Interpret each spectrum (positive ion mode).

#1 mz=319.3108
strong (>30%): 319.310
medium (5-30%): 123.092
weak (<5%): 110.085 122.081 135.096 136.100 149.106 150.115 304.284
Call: Tentatively N,N-dimethyl-1-tetradecylpyridin-1-ium-4-amine, CCCCCCCCCCCCCC[n+]1ccc(N(C)C)cc1 or a related isomer (C21H39N2, [M]+). This scan alone may not settle the call. RT 12.0 min.
Chance of each structure for C21H39N2 [M]+: N,N-dimethyl-1-tetradecylpyridin-1-ium-4-amine, CCCCCCCCCCCCCC[n+]1ccc(N(C)C)cc1: 0.68; other: 0.32
Peaks: m/z 319.310 C21H39N2+ precursor; m/z 150.115 C9H14N2+•; m/z 136.100 C8H12N2+•; m/z 123.092 C7H11N2+

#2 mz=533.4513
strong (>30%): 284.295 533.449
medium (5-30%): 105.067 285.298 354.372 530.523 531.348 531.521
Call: Ion formula probably C32H62NaO4+. This ion alone may not settle the call. Much of the strong signal is not assigned to this ion. RT 12.0 min.

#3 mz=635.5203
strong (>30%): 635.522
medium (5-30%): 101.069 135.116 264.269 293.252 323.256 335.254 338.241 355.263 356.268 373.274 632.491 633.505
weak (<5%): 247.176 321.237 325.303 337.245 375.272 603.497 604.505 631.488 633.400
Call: Precursor loses CH4O to 603.497. Low-mass fragments fit 135.116 C10H15+. RT 12.1 min.

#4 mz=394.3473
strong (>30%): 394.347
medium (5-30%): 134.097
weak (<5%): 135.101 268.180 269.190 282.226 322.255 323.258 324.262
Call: Likely DODPA, CC(C)(C)CC(C)(C)c1ccc(Nc2ccc(C(C)(C)CC(C)(C)C)cc2)cc1 (C28H43N, [M+H]+). This scan alone may not settle the call. RT 12.1 min.
Chance of each structure for C28H43N [M+H]+: DODPA, CC(C)(C)CC(C)(C)c1ccc(Nc2ccc(C(C)(C)CC(C)(C)C)cc2)cc1: 0.72; CCC(C)CC(C)(C)c1ccc(Nc2ccc(C(C)(C)CC(C)(C)C)cc2)cc1: 0.07; other: 0.21
Peaks: m/z 394.347 C28H44N+ precursor; m/z 323.258 C23H33N+•; m/z 322.255 C23H32N+ (piece *C(C)(C)c1ccc(Nc2ccc(C(C)(C)CC(C)(C)C)cc2)cc1); m/z 134.097 C9H12N+

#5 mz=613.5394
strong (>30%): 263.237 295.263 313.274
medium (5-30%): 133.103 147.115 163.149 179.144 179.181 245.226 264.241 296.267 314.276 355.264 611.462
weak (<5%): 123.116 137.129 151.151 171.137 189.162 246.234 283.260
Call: Ion formula probably C37H73O6+. RT 12.1 min.
Peaks: m/z 313.274 C19H37O3+; m/z 295.263 C19H35O2+; m/z 263.237 C18H31O+; m/z 245.226 C18H29+; m/z 189.162 C14H21+; m/z 179.144 C12H19O+; m/z 171.137 C10H19O2+; m/z 163.149 C12H19+; m/z 147.115 C11H15+; m/z 123.116 C9H15+

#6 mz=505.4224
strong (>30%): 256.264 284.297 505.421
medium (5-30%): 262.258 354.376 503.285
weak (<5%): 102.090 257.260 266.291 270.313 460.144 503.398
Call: Unknown. RT 12.1 min.

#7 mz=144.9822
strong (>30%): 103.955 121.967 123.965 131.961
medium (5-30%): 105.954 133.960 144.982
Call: Reads as inorganic or metal-containing ion. RT 12.2 min.

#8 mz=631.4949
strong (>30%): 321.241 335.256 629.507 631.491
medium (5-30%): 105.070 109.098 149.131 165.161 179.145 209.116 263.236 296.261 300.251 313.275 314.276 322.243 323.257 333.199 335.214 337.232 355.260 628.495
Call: Low-mass fragments fit 105.070 C8H9+. RT 12.2 min.

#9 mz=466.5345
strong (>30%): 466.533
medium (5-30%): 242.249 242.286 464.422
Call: Ion formula probably C32H68N+. This scan alone may not settle the call. RT 12.2 min.

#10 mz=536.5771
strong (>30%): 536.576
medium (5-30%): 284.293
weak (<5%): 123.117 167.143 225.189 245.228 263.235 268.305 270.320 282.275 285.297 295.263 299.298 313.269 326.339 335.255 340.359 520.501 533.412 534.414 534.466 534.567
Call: Tentatively N-octadecyloctadecanamide, CCCCCCCCCCCCCCCCCCNC(=O)CCCCCCCCCCCCCCCCC or a related isomer (C36H73NO, [M+H]+). RT 12.3 min.
Chance of each structure for C36H73NO [M+H]+: N-octadecyloctadecanamide, CCCCCCCCCCCCCCCCCCNC(=O)CCCCCCCCCCCCCCCCC: 0.59; other: 0.41
Peaks: m/z 536.576 C36H74NO+ precursor; m/z 340.359 C22H46NO+; m/z 326.339 C21H44NO+; m/z 284.293 C18H38NO+; m/z 167.143 C11H19O+; m/z 123.117 C9H15+

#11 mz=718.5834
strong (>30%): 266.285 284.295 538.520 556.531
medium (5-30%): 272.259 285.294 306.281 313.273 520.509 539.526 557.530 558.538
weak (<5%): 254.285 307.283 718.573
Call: A weak lead: HexCer 34:0;O3, C40H79NO9, [M+H]+. RT 12.3 min.
Peaks: m/z 557.530 C38H69O2+; m/z 556.531 C34H70NO4+; m/z 538.520 C34H68NO3+; m/z 520.509 C34H66NO2+; m/z 313.273 C19H37O3+; m/z 306.281 C20H36NO+; m/z 284.295 C18H38NO+; m/z 272.259 C16H34NO2+; m/z 266.285 C18H36N+; m/z 254.285 C17H36N+

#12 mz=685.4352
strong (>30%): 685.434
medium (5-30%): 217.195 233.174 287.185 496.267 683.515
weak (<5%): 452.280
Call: Ion formula probably C42H63NaO4P+. This ion alone may not settle the call. RT 12.3 min.

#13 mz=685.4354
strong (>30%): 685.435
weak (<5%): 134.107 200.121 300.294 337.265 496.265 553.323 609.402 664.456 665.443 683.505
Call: Tentatively Tris(2,4-di-tert-butylphenyl)phosphate, CC(C)(C)c1ccc(OP(=O)(Oc2ccc(C(C)(C)C)cc2C(C)(C)C)Oc2ccc(C(C)(C)C)cc2C(C)(C)C)c(C(C)(C)C)c1 (C42H63O4P, [M+Na]+). This ion alone may not settle the call. RT 12.3 min.
Peaks: m/z 685.435 C42H63NaO4P+ precursor; m/z 200.121 C14H16O+•

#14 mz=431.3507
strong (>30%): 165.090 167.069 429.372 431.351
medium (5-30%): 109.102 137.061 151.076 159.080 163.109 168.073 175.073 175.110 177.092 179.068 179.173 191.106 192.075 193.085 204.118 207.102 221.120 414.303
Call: Ion formula probably C28H47O3+. RT 12.4 min.
Peaks: m/z 431.351 C28H47O3+ precursor; m/z 207.102 C12H15O3+; m/z 193.085 C11H13O3+; m/z 191.106 C12H15O2+; m/z 177.092 C11H13O2+; m/z 175.110 C12H15O+; m/z 167.069 C9H11O3+; m/z 165.090 C10H13O2+; m/z 159.080 C11H11O+; m/z 151.076 C9H11O2+; m/z 137.061 C8H9O2+; m/z 109.102 C8H13+

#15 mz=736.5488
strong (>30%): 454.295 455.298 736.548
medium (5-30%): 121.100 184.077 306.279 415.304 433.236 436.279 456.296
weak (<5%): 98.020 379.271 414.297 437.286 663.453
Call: C44H75NNaO6+; most likely C44H75NO6 as [M+Na]+. No structure assigned. Likely class: Steroids and steroid derivatives. This scan alone may not settle the call. RT 12.4 min.
Peaks: m/z 736.548 C44H75NNaO6+ precursor; m/z 306.279 C20H36NO+; m/z 184.077 C12H10NO+; m/z 121.100 C9H13+; m/z 98.020 C2H5NNaO2+

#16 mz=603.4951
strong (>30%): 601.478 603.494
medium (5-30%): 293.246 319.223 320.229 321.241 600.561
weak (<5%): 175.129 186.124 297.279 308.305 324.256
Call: Ion formula probably C36H68NaO5+. This scan alone may not settle the call. RT 12.5 min.

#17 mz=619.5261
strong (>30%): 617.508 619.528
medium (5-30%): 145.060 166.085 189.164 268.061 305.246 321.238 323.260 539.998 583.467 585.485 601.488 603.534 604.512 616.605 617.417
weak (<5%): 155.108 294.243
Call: Ion formula probably C39H71O5+. This scan alone may not settle the call. RT 12.5 min.

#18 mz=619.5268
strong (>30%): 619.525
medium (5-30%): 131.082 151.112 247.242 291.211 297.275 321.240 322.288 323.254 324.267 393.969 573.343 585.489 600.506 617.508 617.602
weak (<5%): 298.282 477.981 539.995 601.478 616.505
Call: Ion formula probably C39H71O5+. This scan alone may not settle the call. RT 12.5 min.

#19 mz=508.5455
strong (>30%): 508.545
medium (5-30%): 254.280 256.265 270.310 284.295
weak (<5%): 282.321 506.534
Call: C34H70NO+; most likely C34H69NO as [M+H]+. No structure assigned. RT 12.5 min.

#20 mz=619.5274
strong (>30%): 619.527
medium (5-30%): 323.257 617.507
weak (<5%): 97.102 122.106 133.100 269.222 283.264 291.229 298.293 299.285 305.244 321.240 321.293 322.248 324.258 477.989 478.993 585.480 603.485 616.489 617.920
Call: Ion formula probably C37H72NaO5+. RT 12.5 min.
Peaks: m/z 619.527 C37H72NaO5+ precursor; m/z 305.244 C18H34NaO2+; m/z 283.264 C18H35O2+; m/z 97.102 C7H13+

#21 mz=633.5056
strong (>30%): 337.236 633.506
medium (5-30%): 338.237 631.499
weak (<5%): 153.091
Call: Ion formula probably C37H70NaO6+. This scan alone may not settle the call. RT 12.5 min.
Peaks: m/z 633.506 C37H70NaO6+ precursor; m/z 153.091 C9H13O2+

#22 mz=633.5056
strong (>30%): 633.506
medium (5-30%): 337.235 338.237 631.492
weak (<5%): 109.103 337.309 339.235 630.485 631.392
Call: Ion formula probably C37H70NaO6+. This scan alone may not settle the call. RT 12.5 min.

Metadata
Organism: Homo sapiens
Instrument: maXis
Study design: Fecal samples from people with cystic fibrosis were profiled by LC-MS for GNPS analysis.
Material: feces
Clinical group: cystic fibrosis
Title: CF Fecal study
